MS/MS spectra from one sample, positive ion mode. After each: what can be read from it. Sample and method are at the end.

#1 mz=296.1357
  164.0934(1.000) "C7H10N5+"
  279.1346(0.045)
  296.1363(0.237) "precursor"
[M+H]+ of C12H17N5O4; a weak lead is n6-ethyladenosine, CCNc1ncnc2c1ncn2C1OC(CO)C(O)C1O or something close to it. Class: Purine nucleosides. Observed at 2.5 min.
Possible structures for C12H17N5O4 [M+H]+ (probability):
- N6,N6-Dimethyladenosine, CN(C)c1ncnc2c1ncn2C1OC(CO)C(O)C1O 11%
- n6-ethyladenosine, CCNc1ncnc2c1ncn2C1OC(CO)C(O)C1O 7%
- not listed 82%

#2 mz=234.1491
  110.0602(0.008) "C6H8NO+"
  111.0440(0.006) "C6H7O2+"
  125.0596(0.007) "C7H9O2+"
  126.0548(0.008) "C6H8NO2+"
  128.0704(0.010) "C6H10NO2+"
  139.0755(0.007) "C8H11O2+"
  152.0706(0.008) "C8H10NO2+"
  160.1111(0.006)
  170.1174(0.007) "C9H16NO2+"
  174.1277(0.007) "C12H16N+"
  188.1061(0.013)
  188.1435(0.007) "C13H18N+"
  189.1026(0.007)
  199.0962(0.009)
  202.1080(0.010)
  206.1177(0.006) "C12H16NO2+"
  216.1018(0.035)
  216.1388(0.020) "C14H18NO+"
  216.1753(0.011)
  217.1054(0.012)
  217.1334(0.006)
  234.1489(1.000) "precursor"
Ion formula probably C14H20NO2+. Observed at 2.6 min.

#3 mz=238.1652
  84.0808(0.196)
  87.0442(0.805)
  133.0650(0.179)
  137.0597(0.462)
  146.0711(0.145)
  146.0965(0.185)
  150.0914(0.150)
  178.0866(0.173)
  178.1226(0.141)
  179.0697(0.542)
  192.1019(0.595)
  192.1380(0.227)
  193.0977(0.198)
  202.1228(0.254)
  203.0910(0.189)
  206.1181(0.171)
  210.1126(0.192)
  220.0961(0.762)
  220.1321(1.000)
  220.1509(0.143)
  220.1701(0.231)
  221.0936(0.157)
Ion formula probably C10H24NO5+. Another ion of the same compound would help confirm this. Observed at 2.6 min.

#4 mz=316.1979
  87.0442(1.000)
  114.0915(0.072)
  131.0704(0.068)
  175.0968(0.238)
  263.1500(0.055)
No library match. No formula scored well. Fragments with one fitting formula: 114.0915 C6H12NO+, 87.0442 C4H7O2+. Observed at 2.7 min.

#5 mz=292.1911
  81.0702(0.011) "C6H9+"
  95.0492(0.011) "C6H7O+"
  97.0649(0.010) "C6H9O+"
  113.0598(0.010) "C6H9O2+"
  114.0915(0.042) "C6H12NO+"
  120.0573(0.012) "C8H8O+•"
  136.0761(0.011) "C8H10NO+"
  142.0499(0.012) "C6H8NO3+"
  221.1181(0.013) "C13H17O3+"
  228.1399(0.011)
  233.0928(0.016)
  233.1272(0.010)
  239.1283(0.013)
  246.9619(0.028)
  247.1098(0.015)
  247.1443(0.014)
  274.1060(0.018)
  274.1474(0.044)
  274.1809(0.027) "C17H24NO2+"
  275.1046(0.014)
  275.1400(0.025)
  292.1915(1.000) "precursor"
Ion formula probably C17H26NO3+. Observed at 2.7 min.

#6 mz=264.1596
  86.0602(0.288) "C4H8NO+"
  87.0442(0.015) "C4H7O2+"
  89.0599(0.043)
  101.0599(0.021) "C5H9O2+"
  114.0551(0.185) "C5H8NO2+"
  120.0571(0.148) "C8H8O+•"
  121.1014(0.020) "C9H13+"
  133.0858(0.024)
  151.0970(0.022)
  158.0816(0.079) "C7H12NO3+"
  176.1072(0.030) "C11H14NO+"
  190.1227(0.024) "C12H16NO+"
  204.1022(0.015) "C12H14NO2+"
  218.1183(0.029) "C13H16NO2+"
  218.1545(0.019) "C14H20NO+"
  219.1125(0.026)
  228.1390(0.017) "C15H18NO+"
  246.1117(0.137)
  246.1499(0.052) "C15H20NO2+"
  246.9618(0.357)
  247.1097(0.040)
  264.1601(1.000) "precursor"
Ion C15H22NO3+, likely [M+H]+ of C15H21NO3; structure open. Observed at 2.7 min.

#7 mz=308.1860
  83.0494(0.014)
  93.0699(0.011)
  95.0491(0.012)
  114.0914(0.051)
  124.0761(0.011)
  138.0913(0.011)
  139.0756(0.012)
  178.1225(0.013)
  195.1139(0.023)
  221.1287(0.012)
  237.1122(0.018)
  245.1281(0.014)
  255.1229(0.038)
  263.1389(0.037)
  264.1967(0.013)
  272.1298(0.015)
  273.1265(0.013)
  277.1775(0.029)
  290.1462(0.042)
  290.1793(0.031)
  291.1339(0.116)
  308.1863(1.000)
Ion formula probably C17H26NO4+. Another ion of the same compound would help confirm this. Observed at 2.7 min.

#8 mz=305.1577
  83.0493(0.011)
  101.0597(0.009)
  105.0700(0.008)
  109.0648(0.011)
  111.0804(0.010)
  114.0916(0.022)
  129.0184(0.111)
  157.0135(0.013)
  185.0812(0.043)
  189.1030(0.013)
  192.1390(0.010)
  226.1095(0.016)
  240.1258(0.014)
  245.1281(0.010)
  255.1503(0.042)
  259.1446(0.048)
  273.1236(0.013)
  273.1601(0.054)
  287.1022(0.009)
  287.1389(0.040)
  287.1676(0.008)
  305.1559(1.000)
The ion is C12H26NaO7+. Another ion of the same compound would help confirm this. Observed at 2.7 min.

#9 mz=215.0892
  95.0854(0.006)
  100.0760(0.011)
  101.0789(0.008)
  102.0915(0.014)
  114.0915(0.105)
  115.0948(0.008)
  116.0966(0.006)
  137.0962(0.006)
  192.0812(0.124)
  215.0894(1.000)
The ion is C8H16NaO5+. Another ion of the same compound would help confirm this. Observed at 2.7 min.

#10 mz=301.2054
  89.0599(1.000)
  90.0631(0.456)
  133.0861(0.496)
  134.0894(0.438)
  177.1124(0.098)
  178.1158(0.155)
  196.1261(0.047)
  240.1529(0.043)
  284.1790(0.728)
Ion formula probably C12H30NO7+. What was isolated is the M+1 isotope of that ion. Observed at 2.8 min.

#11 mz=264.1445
  86.0602(1.000) "C4H8NO+"
  89.0599(0.136) "C4H9O2+"
  114.0552(0.648) "C5H8NO2+"
  120.0572(0.337) "C8H8O+•"
  132.0656(0.046) "C5H10NO3+"
  133.0860(0.065) "C6H13O3+"
  151.0968(0.106) "C6H15O4+"
  158.0815(0.300) "C7H12NO3+"
  246.1118(0.111)
  246.1508(0.050)
  246.9619(0.848)
Ion C11H22NO6+, likely [M+H]+ of C11H21NO6; structure open. Class: Carboxylic acids and derivatives. Observed at 2.8 min.

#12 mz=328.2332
  87.0443(0.053) "C4H7O2+"
  89.0599(0.823) "C4H9O2+"
  102.1281(0.062)
  103.0391(0.084) "C4H7O3+"
  114.0914(0.099)
  116.0707(0.064)
  121.0650(0.050) "C8H9O+"
  124.0760(0.057)
  133.0861(0.636) "C6H13O3+"
  151.0970(0.051) "C6H15O4+"
  177.1135(0.194)
  186.1492(0.150)
  195.1220(0.064) "C8H19O5+"
  227.1759(0.053)
  275.1285(0.125)
  283.1757(1.000) "C12H27O7+"
  292.2273(0.113)
  293.1089(0.077)
  293.1402(0.116)
  310.1272(0.104)
  311.1190(0.124)
  311.1537(0.146)
Ion C14H34NO7+, likely [M+NH4]+ of C14H30O7; structure open. This scan alone may not settle the call. Observed at 2.8 min.

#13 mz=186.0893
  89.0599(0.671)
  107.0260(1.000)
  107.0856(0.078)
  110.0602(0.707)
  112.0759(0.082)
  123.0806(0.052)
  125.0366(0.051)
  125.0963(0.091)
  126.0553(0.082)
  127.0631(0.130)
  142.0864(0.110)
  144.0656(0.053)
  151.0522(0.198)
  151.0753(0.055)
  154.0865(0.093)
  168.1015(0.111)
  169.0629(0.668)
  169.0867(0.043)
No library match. No formula scored well. Mass differences fit NH3 to 169.0629, H2O + NH3 to 151.0522. Fragments with one fitting formula: 144.0656 C6H10NO3+, 142.0864 C7H12NO2+, 126.0553 C6H8NO2+, 125.0963 C8H13O+, 123.0806 C8H11O+, 112.0759 C6H10NO+, 110.0602 C6H8NO+, 107.0856 C8H11+, 89.0599 C4H9O2+. Commonly read as 89.0599 (polyethylene glycol unit), though other structures fit. Observed at 2.8 min.

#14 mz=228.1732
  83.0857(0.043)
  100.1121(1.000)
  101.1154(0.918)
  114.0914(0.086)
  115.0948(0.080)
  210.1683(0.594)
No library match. No formula scored well. Fragments with one fitting formula: 100.1121 C6H14N+. Observed at 2.8 min.

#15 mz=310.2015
  84.0810(0.014) "C5H10N+"
  94.0653(0.012) "C6H8N+"
  95.0494(0.016) "C6H7O+"
  97.0285(0.017) "C5H5O2+"
  107.0853(0.017) "C8H11+"
  114.0919(0.017) "C6H12NO+"
  124.0762(0.013) "C7H10NO+"
  124.1123(0.203) "C8H14N+"
  164.0934(0.111)
  166.1231(0.021) "C10H16NO+"
  184.1333(0.037) "C10H18NO2+"
  246.1145(0.011)
  265.1202(0.021)
  265.1536(0.019)
  266.2120(0.031) "C16H28NO2+"
  274.1818(0.019)
  292.1224(0.021)
  292.1589(0.023)
  292.1919(0.043) "C17H26NO3+"
  293.1137(0.035)
  293.1490(0.062)
  310.2023(1.000) "precursor"
Ion formula probably C17H28NO4+. Observed at 2.8 min.

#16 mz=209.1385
  82.0653(0.054)
  83.0858(0.095) "C6H11+"
  89.0599(0.588) "C4H9O2+"
  100.1122(0.361)
  103.0755(1.000) "C5H11O2+"
  110.0601(0.051)
  127.0867(0.044)
  133.0860(0.196) "C6H13O3+"
  139.0867(0.094)
  147.1016(0.050) "C7H15O3+"
  164.1073(0.107)
  192.1020(0.074)
[M+H]+ of C9H20O5; best candidate, uncertain: COCCOCCOCCOCCO. Observed at 2.9 min.
Possible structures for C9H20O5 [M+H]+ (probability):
- COCCOCCOCCOCCO 57%
- not listed 43%

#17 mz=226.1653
  89.0599(0.497) "C4H9O2+"
  103.0755(1.000) "C5H11O2+"
  133.0861(0.303) "C6H13O3+"
  137.0600(0.113)
  147.1018(0.121) "C7H15O3+"
  165.1124(0.042) "C7H17O4+"
  208.0970(0.153)
  208.1335(0.042)
  209.1387(0.604) "C9H21O5+"
[M+NH4]+ of C9H20O5; best candidate, uncertain: COCCOCCOCCOCCO. Observed at 2.9 min.
Possible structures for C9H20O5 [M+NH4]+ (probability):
- COCCOCCOCCOCCO 70%
- not listed 30%

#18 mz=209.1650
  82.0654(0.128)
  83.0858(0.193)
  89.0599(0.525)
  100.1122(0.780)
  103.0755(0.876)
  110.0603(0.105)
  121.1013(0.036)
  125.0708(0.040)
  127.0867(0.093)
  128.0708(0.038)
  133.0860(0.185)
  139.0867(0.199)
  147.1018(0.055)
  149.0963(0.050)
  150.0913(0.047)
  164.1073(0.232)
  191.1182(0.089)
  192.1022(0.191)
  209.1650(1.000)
Ion formula probably C12H21N2O+. Observed at 2.9 min.

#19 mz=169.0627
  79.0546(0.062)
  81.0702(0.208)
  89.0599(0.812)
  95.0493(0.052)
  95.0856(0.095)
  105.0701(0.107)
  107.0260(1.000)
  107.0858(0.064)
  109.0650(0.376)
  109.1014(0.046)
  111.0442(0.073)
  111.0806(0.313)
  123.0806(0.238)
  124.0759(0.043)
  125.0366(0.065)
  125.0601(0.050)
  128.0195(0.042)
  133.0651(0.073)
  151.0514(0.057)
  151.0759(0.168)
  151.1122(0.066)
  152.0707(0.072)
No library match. Tentative formulas, best first: C7H14KO2+ (score 0.09, explains 59%). Fragments with one fitting formula: 125.0601 C7H9O2+, 111.0442 C6H7O2+, 105.0701 C8H9+, 95.0493 C6H7O+, 89.0599 C4H9O2+, 81.0702 C6H9+, 79.0546 C6H7+. Commonly read as 89.0599 (polyethylene glycol unit), though other structures fit. Observed at 3.0 min.

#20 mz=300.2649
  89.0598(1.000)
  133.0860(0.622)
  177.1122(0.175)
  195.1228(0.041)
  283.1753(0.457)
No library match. No formula scored well. Fragments with one fitting formula: 89.0598 C4H9O2+. Commonly read as 89.0598 (polyethylene glycol unit), though other structures fit. Observed at 3.0 min.

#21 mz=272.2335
  100.1122(0.496) "C6H14N+"
  209.1651(0.264) "C12H21N2O+"
  227.1757(1.000) "C12H23N2O2+"
Ion formula probably C14H30N3O2+. This scan alone may not settle the call. Observed at 3.0 min.

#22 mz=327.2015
  87.0443(0.052) "C4H7O2+"
  89.0599(1.000) "C4H9O2+"
  95.0493(0.074) "C6H7O+"
  109.0650(0.060) "C7H9O+"
  119.0857(0.047) "C9H11+"
  124.0756(0.067)
  133.0861(0.581) "C6H13O3+"
  154.0861(0.061)
  171.0923(0.069)
  177.1124(0.087) "C8H17O4+"
  194.1176(0.082)
  200.0947(0.131)
  238.1066(0.059)
  261.0086(0.069)
  264.1230(0.059)
  265.1554(0.063)
  281.1501(0.047)
  291.1322(0.082)
  292.1160(0.071)
  309.1432(0.162)
  310.1284(0.200)
  327.2006(0.326) "precursor"
[M+H]+ of C14H30O8; best candidate, uncertain: heptaethylene glycol, OCCOCCOCCOCCOCCOCCOCCO. Class: Organooxygen compounds. Observed at 3.0 min.
Possible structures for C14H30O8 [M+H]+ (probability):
- heptaethylene glycol, OCCOCCOCCOCCOCCOCCOCCO 62%
- not listed 38%

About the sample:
Source given for the study: environmental samples
Mass spectrometer: Q Exactive
Study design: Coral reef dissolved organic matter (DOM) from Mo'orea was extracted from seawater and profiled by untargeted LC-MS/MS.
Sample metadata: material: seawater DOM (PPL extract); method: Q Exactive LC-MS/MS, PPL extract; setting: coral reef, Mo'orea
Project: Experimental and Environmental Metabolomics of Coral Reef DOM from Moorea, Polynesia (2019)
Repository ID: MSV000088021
